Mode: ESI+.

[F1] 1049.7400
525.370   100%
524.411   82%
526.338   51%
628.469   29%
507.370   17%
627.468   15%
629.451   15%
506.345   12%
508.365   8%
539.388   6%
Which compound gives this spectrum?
Composition C52H109N2O14P2+; not identified further. What was isolated is the M+2 isotope of that ion. It comes off at 9.2 min.

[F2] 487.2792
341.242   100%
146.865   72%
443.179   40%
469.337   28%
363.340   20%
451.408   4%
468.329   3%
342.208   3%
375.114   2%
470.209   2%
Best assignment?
Tentative composition C23H45NaO7P+. This scan alone may not settle the call. It comes off at 9.2 min.

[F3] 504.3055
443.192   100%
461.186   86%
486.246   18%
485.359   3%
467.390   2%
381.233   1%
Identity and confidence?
Composition C23H48NNaO7P+; not identified further. This scan alone may not settle the call. Some main peaks are unassigned, so the spectrum may be mixed. It comes off at 9.5 min.

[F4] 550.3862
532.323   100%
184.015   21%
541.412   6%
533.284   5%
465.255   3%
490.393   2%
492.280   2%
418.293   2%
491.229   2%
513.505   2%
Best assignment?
Tentative composition C28H57NO7P+. Some main peaks are unassigned, so the spectrum may be mixed. It comes off at 9.6 min.

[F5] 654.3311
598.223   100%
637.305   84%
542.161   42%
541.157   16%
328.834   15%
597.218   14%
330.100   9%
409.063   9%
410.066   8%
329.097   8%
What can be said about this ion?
Tentative composition C33H54NO8P2+. The call may need more than this one scan. Some main peaks are unassigned, so the spectrum may be mixed. It comes off at 9.7 min.

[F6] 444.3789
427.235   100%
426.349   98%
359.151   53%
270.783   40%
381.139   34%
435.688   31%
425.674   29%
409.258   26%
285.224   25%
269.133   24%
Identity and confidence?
Tentative composition C24H50N3O4+. This scan alone may not settle the call. Some main peaks are unassigned, so the spectrum may be mixed. It comes off at 9.8 min.

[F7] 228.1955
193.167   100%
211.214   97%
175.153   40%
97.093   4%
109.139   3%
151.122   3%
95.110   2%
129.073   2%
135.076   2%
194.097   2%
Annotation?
Tentative composition C13H26NO2+. This scan alone may not settle the call. Some main peaks are unassigned, so the spectrum may be mixed. It comes off at 9.8 min.

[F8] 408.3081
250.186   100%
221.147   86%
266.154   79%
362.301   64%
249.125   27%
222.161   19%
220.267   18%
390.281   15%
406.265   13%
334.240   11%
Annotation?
Tentative composition C22H43NNaO4+. This ion alone may not settle the call. Some main peaks are unassigned, so the spectrum may be mixed. It comes off at 9.8 min.

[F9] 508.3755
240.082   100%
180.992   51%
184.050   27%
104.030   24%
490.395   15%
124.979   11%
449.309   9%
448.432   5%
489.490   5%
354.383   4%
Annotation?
Candidate ion formulas, none certain: C26H55NO6P+ (46% of fragment height). It comes off at 9.9 min.

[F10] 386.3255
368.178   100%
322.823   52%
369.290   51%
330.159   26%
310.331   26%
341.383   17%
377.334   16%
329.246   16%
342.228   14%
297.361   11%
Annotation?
Tentative composition C22H44NO4+. Some main peaks are unassigned, so the spectrum may be mixed. It comes off at 9.9 min.

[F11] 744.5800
133.086   100% "C6H13O3+"
177.112   38% "C8H17O4+"
117.091   13% "C6H13O2+"
184.074   8%
97.101   7% "C7H13+"
221.139   6% "C10H21O5+"
131.070   6% "C6H11O3+"
313.311   5% "C20H41O2+"
111.117   5% "C8H15+"
175.097   4% "C8H15O4+"
Which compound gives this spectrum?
[M+NH4]+ of C38H78O12; a weak lead is CCCCCCCCCCCCCCCCOCCOCCOCCOCCOCCOCCOCCOCCOCCOCCOCCO or something close to it. Likely class: Organooxygen compounds. It comes off at 9.9 min.
Possible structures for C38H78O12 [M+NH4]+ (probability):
  CCCCCCCCCCCCCCCCOCCOCCOCCOCCOCCOCCOCCOCCOCCOCCOCCO (62%)
  none of these (38%)

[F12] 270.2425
229.923   100%
175.148   91% "C13H19+"
193.158   74% "C13H21O+"
158.154   72% "C9H20NO+"
239.920   67%
95.085   60% "C7H11+"
109.101   57% "C8H13+"
203.982   20%
254.086   19%
252.272   19%
Which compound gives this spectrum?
Composition C16H32NO2+; not identified further. This scan alone may not settle the call. It comes off at 9.9 min.

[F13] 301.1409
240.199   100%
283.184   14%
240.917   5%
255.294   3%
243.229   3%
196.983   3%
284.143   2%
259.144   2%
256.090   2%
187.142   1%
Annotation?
Tentative composition C16H22NaO4+. This scan alone may not settle the call. Some main peaks are unassigned, so the spectrum may be mixed. It comes off at 10.0 min.

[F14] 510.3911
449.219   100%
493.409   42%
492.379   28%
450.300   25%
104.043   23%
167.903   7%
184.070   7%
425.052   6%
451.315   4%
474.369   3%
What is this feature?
Tentative composition C26H57NO6P+. Some main peaks are unassigned, so the spectrum may be mixed. It comes off at 10.2 min.

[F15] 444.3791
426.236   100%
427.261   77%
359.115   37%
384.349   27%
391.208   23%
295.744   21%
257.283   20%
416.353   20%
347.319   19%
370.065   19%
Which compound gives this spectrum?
Likely siloxane background ion. This scan alone may not settle the call. It comes off at 10.3 min.

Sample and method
Source: Homo sapiens
Acquired on: LTQ Velos ETD
Method: LC-MS/MS lipidomics, positive mode
Clinical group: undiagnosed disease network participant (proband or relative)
Material: blood plasma
Dataset: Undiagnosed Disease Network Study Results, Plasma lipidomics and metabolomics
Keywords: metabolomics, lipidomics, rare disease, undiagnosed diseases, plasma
